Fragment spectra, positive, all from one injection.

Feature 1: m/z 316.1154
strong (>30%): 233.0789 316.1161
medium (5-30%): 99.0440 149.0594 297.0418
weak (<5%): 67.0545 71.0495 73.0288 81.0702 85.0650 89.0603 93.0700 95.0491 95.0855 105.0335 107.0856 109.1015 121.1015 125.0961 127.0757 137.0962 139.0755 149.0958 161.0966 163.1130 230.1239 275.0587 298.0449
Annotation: Tentative composition C15H19NNaO5+. Another ion of the same compound would help confirm this. Confidence 0.87. RT = 3.7 min.
Peak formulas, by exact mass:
316.1161 = C15H19NNaO5+ (precursor)
233.0789 = C11H14NaO4+ loss of C4H5NO
149.0594 = C9H9O2+
139.0755 = C8H11O2+
137.0962 = C9H13O+
127.0757 = C7H11O2+
125.0961 = C8H13O+
121.1015 = C9H13+
109.1015 = C8H13+
107.0856 = C8H11+
105.0335 = C7H5O+
99.0440 = C5H7O2+
95.0855 = C7H11+
95.0491 = C6H7O+
93.0700 = C7H9+
89.0603 = C4H9O2+
81.0702 = C6H9+
73.0288 = C3H5O2+
71.0495 = C4H7O+
67.0545 = C5H7+

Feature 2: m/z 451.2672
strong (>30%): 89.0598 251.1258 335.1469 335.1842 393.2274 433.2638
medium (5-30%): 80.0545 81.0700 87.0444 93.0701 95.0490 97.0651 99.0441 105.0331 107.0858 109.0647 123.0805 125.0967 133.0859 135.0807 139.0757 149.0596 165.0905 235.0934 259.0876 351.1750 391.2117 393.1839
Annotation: Small ions: 139.0757 C8H11O2+, 135.0807 C9H11O+, 133.0859 C6H13O3+, 125.0967 C8H13O+, 123.0805 C8H11O+, 109.0647 C7H9O+, 107.0858 C8H11+, 99.0441 C5H7O2+, 97.0651 C6H9O+, 95.0490 C6H7O+, 93.0701 C7H9+, 89.0598 C4H9O2+, 87.0444 C4H7O2+, 81.0700 C6H9+. Often a marker: 133.0859 (polyethylene glycol unit), 89.0598 (polyethylene glycol unit); isomers are possible. RT = 3.7 min

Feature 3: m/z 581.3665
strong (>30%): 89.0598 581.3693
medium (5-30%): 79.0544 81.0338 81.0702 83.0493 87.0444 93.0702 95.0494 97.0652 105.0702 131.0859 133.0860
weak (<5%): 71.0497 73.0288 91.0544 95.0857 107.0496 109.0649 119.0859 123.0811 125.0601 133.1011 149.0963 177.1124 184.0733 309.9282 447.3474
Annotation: Tentative composition C32H53O9+. A better scan would help confirm this. Confidence 0.73. RT = 3.8 min.
Peak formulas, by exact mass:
581.3693 = C32H53O9+ (precursor)
447.3474 = C28H47O4+
184.0733 = C9H12O4+•
149.0963 = C10H13O+
133.1011 = C10H13+
131.0859 = C10H11+
125.0601 = C7H9O2+
123.0811 = C8H11O+
119.0859 = C9H11+
109.0649 = C7H9O+
107.0496 = C7H7O+
105.0702 = C8H9+
97.0652 = C6H9O+
95.0857 = C7H11+
95.0494 = C6H7O+
93.0702 = C7H9+
91.0544 = C7H7+
87.0444 = C4H7O2+
83.0493 = C5H7O+
81.0702 = C6H9+
81.0338 = C5H5O+
79.0544 = C6H7+
73.0288 = C3H5O2+
71.0497 = C4H7O+

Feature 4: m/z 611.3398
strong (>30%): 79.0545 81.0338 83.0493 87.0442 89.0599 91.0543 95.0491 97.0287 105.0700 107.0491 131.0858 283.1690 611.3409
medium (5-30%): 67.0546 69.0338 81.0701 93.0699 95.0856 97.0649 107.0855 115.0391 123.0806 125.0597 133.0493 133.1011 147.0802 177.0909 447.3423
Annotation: Ranked ion formulas (unconfirmed): C32H51O11+ (score 0.16, explains 100%). Small ions: 133.1011 C10H13+, 131.0858 C10H11+, 125.0597 C7H9O2+, 123.0806 C8H11O+, 115.0391 C5H7O3+, 107.0855 C8H11+, 107.0491 C7H7O+, 105.0700 C8H9+, 97.0649 C6H9O+, 97.0287 C5H5O2+, 95.0856 C7H11+, 95.0491 C6H7O+, 93.0699 C7H9+, 91.0543 C7H7+, 89.0599 C4H9O2+, 87.0442 C4H7O2+, 83.0493 C5H7O+, 81.0701 C6H9+, 81.0338 C5H5O+, 79.0545 C6H7+, 69.0338 C4H5O+, 67.0546 C5H7+. Often a marker: 91.0543 (benzyl or tropylium), 89.0599 (polyethylene glycol unit); isomers are possible. RT = 3.8 min

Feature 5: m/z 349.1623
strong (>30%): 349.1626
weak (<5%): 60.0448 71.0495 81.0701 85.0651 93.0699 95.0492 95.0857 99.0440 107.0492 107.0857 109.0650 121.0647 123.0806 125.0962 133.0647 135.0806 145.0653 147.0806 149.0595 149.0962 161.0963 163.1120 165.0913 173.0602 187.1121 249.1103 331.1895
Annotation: Small ions: 165.0913 C10H13O2+, 163.1120 C11H15O+, 149.0962 C10H13O+, 135.0806 C9H11O+, 125.0962 C8H13O+, 123.0806 C8H11O+, 121.0647 C8H9O+, 109.0650 C7H9O+, 107.0857 C8H11+, 107.0492 C7H7O+, 99.0440 C5H7O2+, 95.0857 C7H11+, 95.0492 C6H7O+, 93.0699 C7H9+, 85.0651 C5H9O+, 81.0701 C6H9+, 71.0495 C4H7O+, 60.0448 C2H6NO+. RT = 3.8 min

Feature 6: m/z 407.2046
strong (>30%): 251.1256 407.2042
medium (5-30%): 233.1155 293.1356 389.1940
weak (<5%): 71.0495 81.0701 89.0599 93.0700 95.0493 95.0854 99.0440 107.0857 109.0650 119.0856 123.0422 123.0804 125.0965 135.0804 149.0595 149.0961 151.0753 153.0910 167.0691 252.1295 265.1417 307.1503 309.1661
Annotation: Tentative composition C20H32NaO7+. Confidence 0.71. RT = 3.8 min.
Peak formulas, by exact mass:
407.2042 = C20H32NaO7+ (precursor)
389.1940 = C20H30NaO6+ loss of H2O
293.1356 = C14H22NaO5+
265.1417 = C13H22NaO4+
251.1256 = C12H20NaO4+
233.1155 = C12H18NaO3+
135.0804 = C9H11O+
125.0965 = C8H13O+
123.0804 = C8H11O+
109.0650 = C7H9O+
107.0857 = C8H11+
99.0440 = C5H7O2+
95.0493 = C6H7O+
89.0599 = C4H9O2+
71.0495 = C4H7O+

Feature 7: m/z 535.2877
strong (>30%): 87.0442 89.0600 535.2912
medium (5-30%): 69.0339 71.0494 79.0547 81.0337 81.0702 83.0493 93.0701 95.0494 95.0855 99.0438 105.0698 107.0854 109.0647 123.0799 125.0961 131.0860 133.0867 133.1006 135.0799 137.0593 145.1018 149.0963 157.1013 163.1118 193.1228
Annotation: Small ions: 163.1118 C11H15O+, 157.1013 C12H13+, 149.0963 C10H13O+, 145.1018 C11H13+, 131.0860 C10H11+, 125.0961 C8H13O+, 109.0647 C7H9O+, 107.0854 C8H11+, 105.0698 C8H9+, 99.0438 C5H7O2+, 95.0855 C7H11+, 95.0494 C6H7O+, 93.0701 C7H9+, 89.0600 C4H9O2+, 87.0442 C4H7O2+, 83.0493 C5H7O+, 81.0702 C6H9+, 81.0337 C5H5O+, 79.0547 C6H7+, 71.0494 C4H7O+, 69.0339 C4H5O+. Often a marker: 89.0600 (polyethylene glycol unit); isomers are possible. RT = 3.8 min

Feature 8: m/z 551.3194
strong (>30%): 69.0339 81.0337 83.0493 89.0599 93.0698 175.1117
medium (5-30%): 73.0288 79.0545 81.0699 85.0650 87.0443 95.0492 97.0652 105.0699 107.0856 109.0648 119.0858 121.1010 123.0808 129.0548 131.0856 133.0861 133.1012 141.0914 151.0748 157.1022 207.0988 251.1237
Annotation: Ranked ion formulas (unconfirmed): C30H47O9+ (score 0.31, explains 93%). Small ions: 141.0914 C8H13O2+, 133.1012 C10H13+, 133.0861 C6H13O3+, 131.0856 C10H11+, 129.0548 C6H9O3+, 123.0808 C8H11O+, 121.1010 C9H13+, 119.0858 C9H11+, 109.0648 C7H9O+, 107.0856 C8H11+, 105.0699 C8H9+, 97.0652 C6H9O+, 95.0492 C6H7O+, 93.0698 C7H9+, 89.0599 C4H9O2+, 87.0443 C4H7O2+, 85.0650 C5H9O+, 83.0493 C5H7O+, 81.0699 C6H9+, 81.0337 C5H5O+, 79.0545 C6H7+, 73.0288 C3H5O2+, 69.0339 C4H5O+. Often a marker: 133.0861 (polyethylene glycol unit), 89.0599 (polyethylene glycol unit); isomers are possible. RT = 3.8 min

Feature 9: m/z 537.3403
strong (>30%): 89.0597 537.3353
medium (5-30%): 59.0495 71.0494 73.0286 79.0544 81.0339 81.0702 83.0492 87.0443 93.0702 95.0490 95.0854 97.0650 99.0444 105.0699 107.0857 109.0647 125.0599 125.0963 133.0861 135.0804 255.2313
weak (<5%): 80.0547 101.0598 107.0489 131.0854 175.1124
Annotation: Ranked ion formulas (unconfirmed): C30H49O8+ (score 0.47, explains 100%). Small ions: 135.0804 C9H11O+, 133.0861 C6H13O3+, 131.0854 C10H11+, 125.0963 C8H13O+, 125.0599 C7H9O2+, 109.0647 C7H9O+, 107.0857 C8H11+, 107.0489 C7H7O+, 105.0699 C8H9+, 101.0598 C5H9O2+, 99.0444 C5H7O2+, 97.0650 C6H9O+, 95.0854 C7H11+, 95.0490 C6H7O+, 93.0702 C7H9+, 89.0597 C4H9O2+, 87.0443 C4H7O2+, 83.0492 C5H7O+, 81.0702 C6H9+, 81.0339 C5H5O+, 79.0544 C6H7+, 73.0286 C3H5O2+, 71.0494 C4H7O+, 59.0495 C3H7O+. Often a marker: 133.0861 (polyethylene glycol unit), 89.0597 (polyethylene glycol unit); isomers are possible. RT = 3.8 min

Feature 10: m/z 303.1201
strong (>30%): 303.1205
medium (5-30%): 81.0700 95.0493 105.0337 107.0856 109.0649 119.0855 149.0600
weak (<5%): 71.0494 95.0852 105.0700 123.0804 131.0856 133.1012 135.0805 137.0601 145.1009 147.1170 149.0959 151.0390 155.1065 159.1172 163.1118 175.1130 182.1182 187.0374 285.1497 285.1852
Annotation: Small ions: 163.1118 C11H15O+, 159.1172 C12H15+, 155.1065 C9H15O2+, 149.0959 C10H13O+, 147.1170 C11H15+, 145.1009 C11H13+, 137.0601 C8H9O2+, 135.0805 C9H11O+, 133.1012 C10H13+, 131.0856 C10H11+, 123.0804 C8H11O+, 119.0855 C9H11+, 109.0649 C7H9O+, 107.0856 C8H11+, 105.0700 C8H9+, 95.0852 C7H11+, 95.0493 C6H7O+, 81.0700 C6H9+, 71.0494 C4H7O+. RT = 3.9 min

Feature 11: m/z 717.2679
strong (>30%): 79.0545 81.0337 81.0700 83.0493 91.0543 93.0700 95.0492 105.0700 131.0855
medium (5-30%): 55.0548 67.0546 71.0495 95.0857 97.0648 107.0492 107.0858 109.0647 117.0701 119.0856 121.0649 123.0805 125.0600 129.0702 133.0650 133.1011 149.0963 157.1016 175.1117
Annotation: Ranked ion formulas (unconfirmed): C43H41O10+ (score 0.48, explains 100%). Small ions: 157.1016 C12H13+, 149.0963 C10H13O+, 133.1011 C10H13+, 131.0855 C10H11+, 129.0702 C10H9+, 125.0600 C7H9O2+, 123.0805 C8H11O+, 121.0649 C8H9O+, 119.0856 C9H11+, 117.0701 C9H9+, 109.0647 C7H9O+, 107.0858 C8H11+, 107.0492 C7H7O+, 105.0700 C8H9+, 97.0648 C6H9O+, 95.0857 C7H11+, 95.0492 C6H7O+, 93.0700 C7H9+, 91.0543 C7H7+, 83.0493 C5H7O+, 81.0700 C6H9+, 81.0337 C5H5O+, 79.0545 C6H7+, 71.0495 C4H7O+, 67.0546 C5H7+, 55.0548 C4H7+. Often a marker: 91.0543 (benzyl or tropylium); isomers are possible. RT = 3.9 min

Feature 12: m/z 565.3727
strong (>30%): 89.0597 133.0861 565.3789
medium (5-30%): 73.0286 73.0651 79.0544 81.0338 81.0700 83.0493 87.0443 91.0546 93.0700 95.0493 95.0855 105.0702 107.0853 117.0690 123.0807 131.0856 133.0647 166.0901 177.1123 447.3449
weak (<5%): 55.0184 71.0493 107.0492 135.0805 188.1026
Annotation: Ranked ion formulas (unconfirmed): C32H53O8+ (score 0.90, explains 93%). If C32H53O8+: peaks explained: 135.0805 C9H11O+, 133.0647 C9H9O+, 131.0856 C10H11+, 123.0807 C8H11O+, 117.0690 C9H9+, 107.0853 C8H11+, 107.0492 C7H7O+, 105.0702 C8H9+, 95.0855 C7H11+, 95.0493 C6H7O+, 93.0700 C7H9+, 91.0546 C7H7+, 87.0443 C4H7O2+, 83.0493 C5H7O+, 81.0700 C6H9+, 81.0338 C5H5O+, 79.0544 C6H7+, 73.0651 C4H9O+, 73.0286 C3H5O2+, 71.0493 C4H7O+, 55.0184 C3H3O+. RT = 3.9 min

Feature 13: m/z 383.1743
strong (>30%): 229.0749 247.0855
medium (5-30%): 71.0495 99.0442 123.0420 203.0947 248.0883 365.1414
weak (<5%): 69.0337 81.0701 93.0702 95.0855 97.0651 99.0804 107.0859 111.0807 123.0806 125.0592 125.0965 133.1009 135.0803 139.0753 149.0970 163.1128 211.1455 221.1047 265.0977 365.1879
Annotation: Ranked ion formulas (unconfirmed): C17H27N4O4S+ (score 0.10, explains 82%). Small ions: 99.0442 C5H7O2+, 71.0495 C4H7O+. RT = 4.0 min

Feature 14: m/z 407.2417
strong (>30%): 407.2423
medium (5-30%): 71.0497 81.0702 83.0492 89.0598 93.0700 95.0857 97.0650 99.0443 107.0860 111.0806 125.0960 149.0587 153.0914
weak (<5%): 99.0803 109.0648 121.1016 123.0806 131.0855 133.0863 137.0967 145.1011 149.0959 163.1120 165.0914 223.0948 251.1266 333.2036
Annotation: Tentative composition C23H35O6+. Confidence 0.73. RT = 4.0 min.
Peak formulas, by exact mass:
407.2423 = C23H35O6+ (precursor)
165.0914 = C10H13O2+
163.1120 = C11H15O+
153.0914 = C9H13O2+
149.0959 = C10H13O+
145.1011 = C11H13+
137.0967 = C9H13O+
131.0855 = C10H11+
125.0960 = C8H13O+
123.0806 = C8H11O+
121.1016 = C9H13+
111.0806 = C7H11O+
109.0648 = C7H9O+
107.0860 = C8H11+
99.0803 = C6H11O+
99.0443 = C5H7O2+
97.0650 = C6H9O+
95.0857 = C7H11+
93.0700 = C7H9+
83.0492 = C5H7O+
81.0702 = C6H9+
71.0497 = C4H7O+

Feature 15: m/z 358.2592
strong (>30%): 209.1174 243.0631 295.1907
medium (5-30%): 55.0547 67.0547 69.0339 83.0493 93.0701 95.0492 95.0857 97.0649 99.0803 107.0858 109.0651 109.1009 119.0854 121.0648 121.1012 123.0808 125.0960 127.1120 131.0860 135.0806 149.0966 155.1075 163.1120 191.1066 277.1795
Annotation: Small ions: 149.0966 C10H13O+, 135.0806 C9H11O+, 131.0860 C10H11+, 127.1120 C8H15O+, 125.0960 C8H13O+, 123.0808 C8H11O+, 121.1012 C9H13+, 121.0648 C8H9O+, 119.0854 C9H11+, 109.1009 C8H13+, 109.0651 C7H9O+, 107.0858 C8H11+, 99.0803 C6H11O+, 97.0649 C6H9O+, 95.0857 C7H11+, 95.0492 C6H7O+, 93.0701 C7H9+, 83.0493 C5H7O+, 69.0339 C4H5O+, 67.0547 C5H7+, 55.0547 C4H7+. RT = 4.0 min

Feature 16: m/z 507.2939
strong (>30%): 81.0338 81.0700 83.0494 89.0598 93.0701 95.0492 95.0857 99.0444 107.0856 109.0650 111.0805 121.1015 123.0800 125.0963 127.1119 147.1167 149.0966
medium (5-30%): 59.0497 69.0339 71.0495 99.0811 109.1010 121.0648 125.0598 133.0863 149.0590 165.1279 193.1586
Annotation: Ranked ion formulas (unconfirmed): C28H43O8+ (score 0.78, explains 100%). If C28H43O8+: peaks explained: 193.1586 C13H21O+, 165.1279 C11H17O+, 149.0966 C10H13O+, 149.0590 C9H9O2+, 147.1167 C11H15+, 127.1119 C8H15O+, 125.0963 C8H13O+, 125.0598 C7H9O2+, 123.0800 C8H11O+, 121.1015 C9H13+, 121.0648 C8H9O+, 111.0805 C7H11O+, 109.1010 C8H13+, 109.0650 C7H9O+, 107.0856 C8H11+, 99.0811 C6H11O+, 99.0444 C5H7O2+, 95.0857 C7H11+, 95.0492 C6H7O+, 93.0701 C7H9+, 83.0494 C5H7O+, 81.0700 C6H9+, 81.0338 C5H5O+, 71.0495 C4H7O+, 69.0339 C4H5O+, 59.0497 C3H7O+. RT = 4.0 min

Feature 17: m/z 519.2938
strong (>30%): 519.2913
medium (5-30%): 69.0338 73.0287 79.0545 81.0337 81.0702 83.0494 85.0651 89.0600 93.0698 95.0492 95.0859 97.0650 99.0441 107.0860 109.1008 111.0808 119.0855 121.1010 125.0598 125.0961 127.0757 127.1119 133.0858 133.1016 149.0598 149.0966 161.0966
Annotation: Likely formula C27H44O8 ([M+Na]+, ion C27H44NaO8+). A better scan would help confirm this. Confidence 0.71. RT = 4.1 min.
Peak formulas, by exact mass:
519.2913 = C27H44NaO8+ (precursor)
161.0966 = C11H13O+
149.0966 = C10H13O+
149.0598 = C9H9O2+
133.1016 = C10H13+
127.1119 = C8H15O+
127.0757 = C7H11O2+
125.0961 = C8H13O+
125.0598 = C7H9O2+
121.1010 = C9H13+
119.0855 = C9H11+
111.0808 = C7H11O+
109.1008 = C8H13+
107.0860 = C8H11+
99.0441 = C5H7O2+
97.0650 = C6H9O+
95.0859 = C7H11+
95.0492 = C6H7O+
93.0698 = C7H9+
85.0651 = C5H9O+
83.0494 = C5H7O+
81.0702 = C6H9+
81.0337 = C5H5O+
79.0545 = C6H7+
73.0287 = C3H5O2+
69.0338 = C4H5O+
Ranked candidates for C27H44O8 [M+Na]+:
muristerone a, CC(C)CCC(O)C(C)(O)C1CCC2(O)C3=CC(=O)C4(O)CC(O)C(O)CC4(C)C3C(O)CC12C: 5%
CC(C)(O)CCC(O)C(C)(O)C1CCC2(O)C3=CC(=O)C4(O)CC(O)C(O)CC4(C)C3CCC12C: 4%
Turkesterone, CC(C)(O)CCC(O)C(C)(O)C1CCC2(O)C3=CC(=O)C4CC(O)C(O)CC4(C)C3C(O)CC12C: 4%
none of these: 87%

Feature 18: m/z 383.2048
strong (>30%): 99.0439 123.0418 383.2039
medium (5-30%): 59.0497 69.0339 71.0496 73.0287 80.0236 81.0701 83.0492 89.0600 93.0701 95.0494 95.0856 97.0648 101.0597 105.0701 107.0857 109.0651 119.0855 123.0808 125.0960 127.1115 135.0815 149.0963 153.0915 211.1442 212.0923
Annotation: Small ions: 153.0915 C9H13O2+, 149.0963 C10H13O+, 127.1115 C8H15O+, 125.0960 C8H13O+, 123.0808 C8H11O+, 119.0855 C9H11+, 109.0651 C7H9O+, 107.0857 C8H11+, 105.0701 C8H9+, 101.0597 C5H9O2+, 99.0439 C5H7O2+, 97.0648 C6H9O+, 95.0856 C7H11+, 95.0494 C6H7O+, 93.0701 C7H9+, 89.0600 C4H9O2+, 83.0492 C5H7O+, 81.0701 C6H9+, 73.0287 C3H5O2+, 71.0496 C4H7O+, 69.0339 C4H5O+, 59.0497 C3H7O+. RT = 4.1 min

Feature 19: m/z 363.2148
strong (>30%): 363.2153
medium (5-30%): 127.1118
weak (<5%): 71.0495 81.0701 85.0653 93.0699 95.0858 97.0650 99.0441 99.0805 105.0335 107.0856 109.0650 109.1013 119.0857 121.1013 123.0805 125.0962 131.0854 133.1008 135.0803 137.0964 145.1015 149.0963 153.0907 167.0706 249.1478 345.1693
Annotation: Tentative composition C21H31O5+. Confidence 0.60. RT = 4.1 min.
Peak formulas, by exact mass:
363.2153 = C21H31O5+ (precursor)
249.1478 = C15H21O3+
167.0706 = C9H11O3+
153.0907 = C9H13O2+
149.0963 = C10H13O+
145.1015 = C11H13+
137.0964 = C9H13O+
135.0803 = C9H11O+
133.1008 = C10H13+
131.0854 = C10H11+
127.1118 = C8H15O+
125.0962 = C8H13O+
123.0805 = C8H11O+
121.1013 = C9H13+
119.0857 = C9H11+
109.1013 = C8H13+
109.0650 = C7H9O+
107.0856 = C8H11+
105.0335 = C7H5O+
99.0805 = C6H11O+
99.0441 = C5H7O2+
97.0650 = C6H9O+
95.0858 = C7H11+
93.0699 = C7H9+
85.0653 = C5H9O+
81.0701 = C6H9+
71.0495 = C4H7O+

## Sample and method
Acquired on: Q Exactive
Method: C18 RP-UHPLC Q Exactive positive
Run type: blank
Data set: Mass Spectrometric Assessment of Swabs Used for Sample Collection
